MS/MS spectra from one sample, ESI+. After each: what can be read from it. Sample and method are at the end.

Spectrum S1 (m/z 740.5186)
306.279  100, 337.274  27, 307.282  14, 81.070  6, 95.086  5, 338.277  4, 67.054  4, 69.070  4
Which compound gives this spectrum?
Probably PE 34:1, C39H76NO8P, as [M+Na]+. This ion alone may not settle the call. Estimated probability 0.71. It comes off at 9.9 min.
Fragment ions: 67.054 = C5H7+ | 69.070 = C5H9+ | 81.070 = C6H9+ | 95.086 = C7H11+ | 306.279 = C20H36NO+ | 337.274 = C21H37O3+

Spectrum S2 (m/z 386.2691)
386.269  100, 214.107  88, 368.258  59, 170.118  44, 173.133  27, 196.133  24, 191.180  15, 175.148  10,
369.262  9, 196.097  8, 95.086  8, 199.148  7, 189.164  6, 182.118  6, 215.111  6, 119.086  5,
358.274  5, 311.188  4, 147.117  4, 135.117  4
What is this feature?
Ion C24H36NO3+, likely [M+H]+ of C24H35NO3; structure open. Estimated probability 0.92. It comes off at 9.9 min.
Fragment ions: 95.086 = C7H11+ | 119.086 = C9H11+ | 135.117 = C10H15+ | 147.117 = C11H15+ | 170.118 = C9H16NO2+ | 173.133 = C13H17+ | 175.148 = C13H19+ | 182.118 = C10H16NO2+ | 189.164 = C14H21+ (C10H15NO3 lost) | 191.180 = C14H23+ (C10H13NO3 lost) | 196.097 = C10H14NO3+ (C14H22 lost) | 196.133 = C11H18NO2+ (C13H18O lost) | 199.148 = C15H19+ (C9H17NO3 lost) | 358.274 = C23H36NO2+ (CO lost) | 368.258 = C24H34NO2+ (H2O lost) | 386.269 = C24H36NO3+ (precursor)

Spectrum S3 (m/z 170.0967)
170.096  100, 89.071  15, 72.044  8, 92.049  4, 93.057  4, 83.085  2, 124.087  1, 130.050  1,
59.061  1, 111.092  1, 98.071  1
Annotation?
The ion is C12H12N+. It comes off at 9.9 min.

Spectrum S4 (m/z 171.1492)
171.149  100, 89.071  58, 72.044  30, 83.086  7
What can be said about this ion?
Ion C9H19N2O+, likely [M+H]+ of C9H18N2O; structure open. Estimated probability 0.89. It comes off at 10.0 min.
Ranked candidates for C9H18N2O [M+H]+: 3-Cyclohexyl-1,1-dimethylurea, CN(C)C(=O)NC1CCCCC1, p=28% | something else, p=72%
Fragment ions: 72.044 = C3H6NO+ (C6H13N lost) | 83.086 = C6H11+ (C3H8N2O lost) | 89.071 = C3H9N2O+ (C6H10 lost) | 171.149 = C9H19N2O+ (precursor)

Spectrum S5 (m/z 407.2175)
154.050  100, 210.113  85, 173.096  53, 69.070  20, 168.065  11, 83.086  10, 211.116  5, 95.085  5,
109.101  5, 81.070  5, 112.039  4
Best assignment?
Formula candidates: C21H31N2O6+ (88% of fragment height). Assuming C21H31N2O6+: peaks explained: 210.113 C11H16NO3+, 173.096 C12H13O+, 168.065 C8H10NO3+, 154.050 C7H8NO3+, 112.039 C5H6NO2+, 109.101 C8H13+, 95.085 C7H11+, 83.086 C6H11+, 81.070 C6H9+, 69.070 C5H9+. It comes off at 10.0 min.

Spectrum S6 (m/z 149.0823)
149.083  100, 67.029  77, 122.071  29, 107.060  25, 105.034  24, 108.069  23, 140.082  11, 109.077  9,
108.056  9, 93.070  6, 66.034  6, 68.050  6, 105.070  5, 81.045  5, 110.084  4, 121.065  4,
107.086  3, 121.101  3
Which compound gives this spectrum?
Ion C7H9N4+, likely [M+H]+ of C7H8N4; structure open. Estimated probability 0.80. It comes off at 10.0 min.
Ranked candidates for C7H8N4 [M+H]+: (4,6-Dimethylpyrimidin-2-yl)cyanamide, Cc1cc(C)nc(NC#N)n1, p=17% | (2,6-dimethylpyrimidin-4-yl)cyanamide, Cc1cc(NC#N)nc(C)n1, p=10% | 5,7-dimethyl-[1,2,4]triazolo[1,5-a]pyrimidine, Cc1cc(C)n2ncnc2n1, p=6% | something else, p=67%
Fragment ions: 66.034 = C4H4N+ (C3H5N3 lost) | 67.029 = C3H3N2+ (C4H6N2 lost) | 68.050 = C4H6N+ (C3H3N3 lost) | 81.045 = C4H5N2+ (C3H4N2 lost) | 107.060 = C6H7N2+ (CH2N2 lost) | 108.056 = C5H6N3+ (C2H3N lost) | 108.069 = C6H8N2+• | 109.077 = C6H9N2+ (CN2 lost) | 122.071 = C6H8N3+ (HCN lost) | 149.083 = C7H9N4+ (precursor)

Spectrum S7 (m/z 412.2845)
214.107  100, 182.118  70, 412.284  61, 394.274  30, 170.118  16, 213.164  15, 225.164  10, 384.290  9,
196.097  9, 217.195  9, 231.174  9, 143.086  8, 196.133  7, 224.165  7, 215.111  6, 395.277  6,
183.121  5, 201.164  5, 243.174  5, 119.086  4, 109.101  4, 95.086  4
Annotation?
The ion is C26H38NO3+. Likely class: Prenol lipids. Estimated probability 0.99. It comes off at 10.0 min.
Fragment ions: 95.086 = C7H11+ | 109.101 = C8H13+ | 119.086 = C9H11+ | 143.086 = C11H11+ | 170.118 = C9H16NO2+ | 182.118 = C10H16NO2+ | 196.097 = C10H14NO3+ | 196.133 = C11H18NO2+ | 201.164 = C15H21+ | 213.164 = C16H21+ (C10H17NO3 lost) | 217.195 = C16H25+ (C10H13NO3 lost) | 224.165 = C13H22NO2+ (C13H16O lost) | 225.164 = C17H21+ (C9H17NO3 lost) | 231.174 = C16H23O+ (C10H15NO2 lost) | 243.174 = C17H23O+ (C9H15NO2 lost) | 384.290 = C25H38NO2+ (CO lost) | 394.274 = C26H36NO2+ (H2O lost) | 412.284 = C26H38NO3+ (precursor)

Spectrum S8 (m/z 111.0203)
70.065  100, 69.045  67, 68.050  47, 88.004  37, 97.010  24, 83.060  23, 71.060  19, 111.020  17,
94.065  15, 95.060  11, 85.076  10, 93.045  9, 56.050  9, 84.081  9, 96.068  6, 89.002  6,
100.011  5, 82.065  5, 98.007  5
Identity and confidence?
Unassigned. It comes off at 10.1 min.

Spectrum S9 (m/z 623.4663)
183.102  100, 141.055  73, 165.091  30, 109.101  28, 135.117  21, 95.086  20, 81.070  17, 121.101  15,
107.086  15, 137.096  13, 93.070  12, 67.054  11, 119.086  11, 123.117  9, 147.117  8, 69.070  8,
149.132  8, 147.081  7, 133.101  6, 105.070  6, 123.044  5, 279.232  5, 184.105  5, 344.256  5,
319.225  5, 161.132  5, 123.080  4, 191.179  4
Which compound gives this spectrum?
Ion formula probably C40H63O5+. This ion alone may not settle the call. Estimated probability 0.65. It comes off at 10.1 min.
Fragment ions: 67.054 = C5H7+ | 69.070 = C5H9+ | 81.070 = C6H9+ | 93.070 = C7H9+ | 95.086 = C7H11+ | 105.070 = C8H9+ | 107.086 = C8H11+ | 109.101 = C8H13+ | 119.086 = C9H11+ | 123.044 = C7H7O2+ | 123.080 = C8H11O+ | 123.117 = C9H15+ | 133.101 = C10H13+ | 135.117 = C10H15+ | 137.096 = C9H13O+ | 141.055 = C7H9O3+ | 147.081 = C10H11O+ | 147.117 = C11H15+ | 149.132 = C11H17+ | 161.132 = C12H17+ | 165.091 = C10H13O2+ | 183.102 = C10H15O3+ | 191.179 = C14H23+ | 279.232 = C18H31O2+

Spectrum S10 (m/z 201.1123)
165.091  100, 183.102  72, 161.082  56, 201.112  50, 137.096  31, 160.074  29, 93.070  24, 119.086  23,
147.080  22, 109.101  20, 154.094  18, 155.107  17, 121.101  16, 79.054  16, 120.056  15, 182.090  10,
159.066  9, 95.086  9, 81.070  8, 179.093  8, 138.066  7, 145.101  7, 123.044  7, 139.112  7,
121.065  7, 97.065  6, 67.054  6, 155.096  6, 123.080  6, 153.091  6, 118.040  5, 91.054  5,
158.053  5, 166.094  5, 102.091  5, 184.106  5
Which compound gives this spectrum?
Ion C10H17O4+, likely [M+H]+ of C10H16O4; structure open. Estimated probability 0.83. It comes off at 10.1 min.
Fragment ions: 67.054 = C5H7+ (C5H10O4 lost) | 79.054 = C6H7+ (C4H10O4 lost) | 81.070 = C6H9+ (C4H8O4 lost) | 91.054 = C7H7+ (C3H10O4 lost) | 93.070 = C7H9+ (C3H8O4 lost) | 95.086 = C7H11+ (C3H6O4 lost) | 97.065 = C6H9O+ (C4H8O3 lost) | 109.101 = C8H13+ (C2H4O4 lost) | 119.086 = C9H11+ (CH6O4 lost) | 121.065 = C8H9O+ (C2H8O3 lost) | 123.044 = C7H7O2+ (C3H10O2 lost) | 123.080 = C8H11O+ (C2H6O3 lost) | 137.096 = C9H13O+ (CH2O2 + H2O lost) | 139.112 = C9H15O+ (CH2O3 lost) | 147.080 = C10H11O+ (3 H2O lost) | 153.091 = C9H13O2+ (CH4O2 lost) | 155.107 = C9H15O2+ (CH2O2 lost) | 165.091 = C10H13O2+ (2 H2O lost) | 183.102 = C10H15O3+ (H2O lost) | 201.112 = C10H17O4+ (precursor)

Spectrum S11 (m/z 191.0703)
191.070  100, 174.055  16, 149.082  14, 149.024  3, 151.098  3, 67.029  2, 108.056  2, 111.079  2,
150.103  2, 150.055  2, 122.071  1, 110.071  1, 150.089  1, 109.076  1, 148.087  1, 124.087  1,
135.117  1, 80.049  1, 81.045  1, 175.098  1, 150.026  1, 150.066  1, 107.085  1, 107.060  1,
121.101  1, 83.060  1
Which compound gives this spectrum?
Ion formula probably C11H11O3+. This spectrum alone may not be enough to confirm it. It comes off at 10.1 min.

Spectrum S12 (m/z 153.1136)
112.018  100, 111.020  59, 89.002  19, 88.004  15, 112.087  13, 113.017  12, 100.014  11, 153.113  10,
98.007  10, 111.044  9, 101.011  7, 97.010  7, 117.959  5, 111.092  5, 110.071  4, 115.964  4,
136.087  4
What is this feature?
The ion is C7H13N4+. A better scan would help confirm this. Much of the strong signal is not assigned to this ion. It comes off at 10.1 min.

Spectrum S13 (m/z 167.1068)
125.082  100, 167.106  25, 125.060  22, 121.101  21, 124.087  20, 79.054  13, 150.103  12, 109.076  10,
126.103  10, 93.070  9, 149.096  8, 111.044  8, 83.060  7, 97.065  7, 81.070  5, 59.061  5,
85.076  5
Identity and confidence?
Ion C10H15O2+, likely [M+H]+ of C10H14O2; structure open. It comes off at 10.1 min.

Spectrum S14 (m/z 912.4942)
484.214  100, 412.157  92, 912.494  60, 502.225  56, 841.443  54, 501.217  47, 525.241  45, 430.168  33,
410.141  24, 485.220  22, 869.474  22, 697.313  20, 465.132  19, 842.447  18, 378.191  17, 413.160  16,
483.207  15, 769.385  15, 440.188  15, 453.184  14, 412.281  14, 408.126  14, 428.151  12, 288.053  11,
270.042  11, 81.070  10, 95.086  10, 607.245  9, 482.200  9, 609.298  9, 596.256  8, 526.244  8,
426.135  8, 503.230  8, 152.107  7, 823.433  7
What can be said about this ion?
Ion formula probably C46H74NO17+. This ion alone may not settle the call. Estimated probability 0.61. It comes off at 10.1 min.
Fragment ions: 81.070 = C6H9+ | 95.086 = C7H11+ | 152.107 = C9H14NO+ | 378.191 = C20H28NO6+ | 408.126 = C16H24O12+• | 410.141 = C16H26O12+• | 412.281 = C23H40O6+• | 483.207 = C20H35O13+ | 501.217 = C20H37O14+ | 525.241 = C22H39NO13+• | 596.256 = C25H42NO15+ | 609.298 = C24H49O17+ | 697.313 = C30H51NO17+• | 841.443 = C42H67NO16+• | 869.474 = C44H71NO16+• | 912.494 = C46H74NO17+ (precursor)

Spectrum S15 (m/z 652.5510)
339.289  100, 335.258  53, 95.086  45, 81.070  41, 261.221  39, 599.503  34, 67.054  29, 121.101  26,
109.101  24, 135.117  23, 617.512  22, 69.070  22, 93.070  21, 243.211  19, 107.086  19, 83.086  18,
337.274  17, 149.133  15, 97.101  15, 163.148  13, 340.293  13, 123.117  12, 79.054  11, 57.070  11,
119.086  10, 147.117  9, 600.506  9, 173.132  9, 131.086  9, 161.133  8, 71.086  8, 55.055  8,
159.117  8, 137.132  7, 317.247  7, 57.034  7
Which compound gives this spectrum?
Ion formula probably C39H74NO6+. It comes off at 10.2 min.
Fragment ions: 55.055 = C4H7+ | 57.034 = C3H5O+ | 57.070 = C4H9+ | 67.054 = C5H7+ | 69.070 = C5H9+ | 71.086 = C5H11+ | 79.054 = C6H7+ | 81.070 = C6H9+ | 83.086 = C6H11+ | 93.070 = C7H9+ | 95.086 = C7H11+ | 97.101 = C7H13+ | 107.086 = C8H11+ | 109.101 = C8H13+ | 119.086 = C9H11+ | 123.117 = C9H15+ | 131.086 = C10H11+ | 135.117 = C10H15+ | 137.132 = C10H17+ | 147.117 = C11H15+ | 149.133 = C11H17+ | 159.117 = C12H15+ | 161.133 = C12H17+ | 163.148 = C12H19+ | 173.132 = C13H17+ | 243.211 = C18H27+ | 261.221 = C18H29O+ | 317.247 = C21H33O2+ | 335.258 = C21H35O3+ | 337.274 = C21H37O3+ | 339.289 = C21H39O3+ | 599.503 = C39H67O4+ (2 H2O + NH3 lost) | 617.512 = C39H69O5+ (H2O + NH3 lost)

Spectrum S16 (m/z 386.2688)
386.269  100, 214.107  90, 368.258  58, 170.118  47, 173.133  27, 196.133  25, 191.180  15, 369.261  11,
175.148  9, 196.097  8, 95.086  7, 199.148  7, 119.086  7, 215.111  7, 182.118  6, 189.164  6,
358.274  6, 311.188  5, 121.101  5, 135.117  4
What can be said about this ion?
Ion C24H36NO3+, likely [M+H]+ of C24H35NO3; structure open. Estimated probability 0.92. It comes off at 10.2 min.
Fragment ions: 95.086 = C7H11+ | 119.086 = C9H11+ | 135.117 = C10H15+ | 170.118 = C9H16NO2+ | 173.133 = C13H17+ | 175.148 = C13H19+ | 182.118 = C10H16NO2+ | 189.164 = C14H21+ (C10H15NO3 lost) | 191.180 = C14H23+ (C10H13NO3 lost) | 196.097 = C10H14NO3+ (C14H22 lost) | 196.133 = C11H18NO2+ (C13H18O lost) | 199.148 = C15H19+ (C9H17NO3 lost) | 358.274 = C23H36NO2+ (CO lost) | 368.258 = C24H34NO2+ (H2O lost) | 386.269 = C24H36NO3+ (precursor)

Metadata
Source: Alternaria
Mass spectrometer: Q Exactive
Study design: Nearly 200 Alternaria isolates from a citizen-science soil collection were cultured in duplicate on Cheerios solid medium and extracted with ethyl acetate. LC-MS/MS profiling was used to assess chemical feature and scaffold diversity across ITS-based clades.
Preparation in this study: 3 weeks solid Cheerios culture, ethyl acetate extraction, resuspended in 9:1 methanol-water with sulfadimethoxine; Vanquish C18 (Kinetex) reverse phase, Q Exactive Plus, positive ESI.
Extract: ethyl acetate
Time: 3 weeks
Material: fungal culture extract
Method: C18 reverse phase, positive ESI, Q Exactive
Dataset: Chemical and Genetic Fungal Diversity
